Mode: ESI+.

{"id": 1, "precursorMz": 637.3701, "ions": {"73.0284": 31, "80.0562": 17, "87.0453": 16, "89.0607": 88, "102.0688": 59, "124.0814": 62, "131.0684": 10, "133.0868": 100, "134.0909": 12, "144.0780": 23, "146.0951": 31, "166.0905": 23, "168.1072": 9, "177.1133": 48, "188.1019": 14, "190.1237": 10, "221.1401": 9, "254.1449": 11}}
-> Low-mass fragments fit 89.0607 C4H9O2+, 87.0453 C4H7O2+, 73.0284 C3H5O2+. Commonly read as 89.0607 (polyethylene glycol unit), though other structures fit. No confident formula. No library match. RT = 319 s

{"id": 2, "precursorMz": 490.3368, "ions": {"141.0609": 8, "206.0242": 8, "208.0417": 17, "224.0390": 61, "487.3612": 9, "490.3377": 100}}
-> Formula candidates: C29H48NO3S+ 0.14. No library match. RT = 613 s

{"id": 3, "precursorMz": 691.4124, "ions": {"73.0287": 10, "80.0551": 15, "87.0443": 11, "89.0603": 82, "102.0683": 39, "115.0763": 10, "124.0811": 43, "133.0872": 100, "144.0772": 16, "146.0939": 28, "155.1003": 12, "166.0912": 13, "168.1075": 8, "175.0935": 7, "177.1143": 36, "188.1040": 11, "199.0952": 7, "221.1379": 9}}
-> Low-mass fragments fit 89.0603 C4H9O2+, 87.0443 C4H7O2+, 73.0287 C3H5O2+. Commonly read as 89.0603 (polyethylene glycol unit), though other structures fit. No confident formula. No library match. RT = 319 s

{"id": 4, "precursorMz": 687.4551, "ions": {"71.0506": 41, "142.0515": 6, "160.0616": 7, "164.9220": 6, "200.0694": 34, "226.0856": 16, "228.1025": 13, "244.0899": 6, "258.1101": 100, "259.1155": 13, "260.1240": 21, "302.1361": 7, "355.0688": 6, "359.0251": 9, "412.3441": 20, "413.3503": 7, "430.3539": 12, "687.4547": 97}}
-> Low-mass fragments fit 142.0515 C6H8NO3+, 71.0506 C4H7O+. No confident formula. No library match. RT = 560 s

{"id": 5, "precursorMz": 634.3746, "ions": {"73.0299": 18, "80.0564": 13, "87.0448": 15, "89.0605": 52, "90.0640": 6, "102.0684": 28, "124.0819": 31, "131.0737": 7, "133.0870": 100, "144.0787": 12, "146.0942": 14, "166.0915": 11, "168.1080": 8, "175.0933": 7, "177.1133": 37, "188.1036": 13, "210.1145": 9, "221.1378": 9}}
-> Low-mass fragments fit 89.0605 C4H9O2+, 87.0448 C4H7O2+, 73.0299 C3H5O2+. Commonly read as 89.0605 (polyethylene glycol unit), though other structures fit. No confident formula. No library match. RT = 322 s

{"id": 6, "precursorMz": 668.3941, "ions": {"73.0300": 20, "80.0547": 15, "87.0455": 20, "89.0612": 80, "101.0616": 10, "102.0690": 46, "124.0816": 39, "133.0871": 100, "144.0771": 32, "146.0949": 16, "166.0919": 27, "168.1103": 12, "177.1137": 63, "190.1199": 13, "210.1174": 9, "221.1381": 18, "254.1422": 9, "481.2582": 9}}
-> Low-mass fragments fit 101.0616 C5H9O2+, 89.0612 C4H9O2+, 87.0455 C4H7O2+, 73.0300 C3H5O2+. Commonly read as 89.0612 (polyethylene glycol unit), though other structures fit. No confident formula. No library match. RT = 318 s

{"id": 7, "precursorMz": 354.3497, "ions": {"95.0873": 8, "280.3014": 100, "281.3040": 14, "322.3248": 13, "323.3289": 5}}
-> Neutral losses: CH4O to 322.3248. Low-mass fragments fit 95.0873 C7H11+. Formula candidates: C21H44N3O+ 0.39. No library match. RT = 432 s

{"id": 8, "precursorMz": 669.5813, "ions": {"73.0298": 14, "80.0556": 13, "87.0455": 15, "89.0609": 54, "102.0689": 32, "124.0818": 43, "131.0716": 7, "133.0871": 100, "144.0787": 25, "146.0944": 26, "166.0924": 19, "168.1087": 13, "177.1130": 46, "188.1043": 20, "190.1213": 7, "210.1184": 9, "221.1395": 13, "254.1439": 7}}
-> Low-mass fragments fit 89.0609 C4H9O2+, 87.0455 C4H7O2+, 73.0298 C3H5O2+. Commonly read as 89.0609 (polyethylene glycol unit), though other structures fit. No confident formula. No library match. RT = 320 s

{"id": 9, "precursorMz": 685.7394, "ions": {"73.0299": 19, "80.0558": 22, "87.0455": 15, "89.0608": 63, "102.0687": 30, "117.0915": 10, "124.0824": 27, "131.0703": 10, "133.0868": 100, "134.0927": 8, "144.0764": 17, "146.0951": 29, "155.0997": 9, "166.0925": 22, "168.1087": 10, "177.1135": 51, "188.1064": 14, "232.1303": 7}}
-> Low-mass fragments fit 89.0608 C4H9O2+, 87.0455 C4H7O2+, 73.0299 C3H5O2+. Commonly read as 89.0608 (polyethylene glycol unit), though other structures fit. No confident formula. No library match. RT = 318 s

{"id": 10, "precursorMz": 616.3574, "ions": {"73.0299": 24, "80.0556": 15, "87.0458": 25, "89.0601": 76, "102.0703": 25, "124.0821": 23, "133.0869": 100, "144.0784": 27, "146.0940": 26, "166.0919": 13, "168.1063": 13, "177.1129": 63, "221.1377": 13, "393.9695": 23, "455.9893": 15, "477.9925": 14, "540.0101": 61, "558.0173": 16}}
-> Low-mass fragments fit 89.0601 C4H9O2+, 87.0458 C4H7O2+, 73.0299 C3H5O2+. Commonly read as 89.0601 (polyethylene glycol unit), though other structures fit. No confident formula. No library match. RT = 321 s

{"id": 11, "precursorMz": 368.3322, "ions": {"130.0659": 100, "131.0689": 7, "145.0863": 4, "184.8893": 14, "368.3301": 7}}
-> Tentative composition C26H42N+. RT = 559 s.
Ranked candidates for C26H41N [M+H]+: 1-tetradecyl-2,3,4,9-tetrahydro-1H-carbazole, CCCCCCCCCCCCCCC1CCCc2c1[nH]c1ccccc21 (19%) | none of these (81%)
Peak assignments: 368.3301 precursor | 130.0659 C9H8N+

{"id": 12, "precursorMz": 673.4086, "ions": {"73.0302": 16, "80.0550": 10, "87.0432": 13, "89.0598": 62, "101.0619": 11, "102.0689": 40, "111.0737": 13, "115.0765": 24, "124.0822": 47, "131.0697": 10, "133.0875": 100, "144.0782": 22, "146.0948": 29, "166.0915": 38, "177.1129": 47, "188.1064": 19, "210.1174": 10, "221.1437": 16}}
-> Low-mass fragments fit 101.0619 C5H9O2+, 89.0598 C4H9O2+, 73.0302 C3H5O2+. Commonly read as 89.0598 (polyethylene glycol unit), though other structures fit. No confident formula. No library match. RT = 319 s

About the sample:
Organism: Homo sapiens
MS platform: maXis
Preparation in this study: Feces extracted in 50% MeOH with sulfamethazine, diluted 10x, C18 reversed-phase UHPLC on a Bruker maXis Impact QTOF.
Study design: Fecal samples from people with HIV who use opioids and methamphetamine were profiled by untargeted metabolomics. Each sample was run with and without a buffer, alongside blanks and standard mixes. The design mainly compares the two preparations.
Extract: 50% methanol
Method: C18 RP-UHPLC, Bruker maXis Impact
Treatment: no buffer
Material: feces
Clinical group: HIV infection with opioid and methamphetamine addiction
Study: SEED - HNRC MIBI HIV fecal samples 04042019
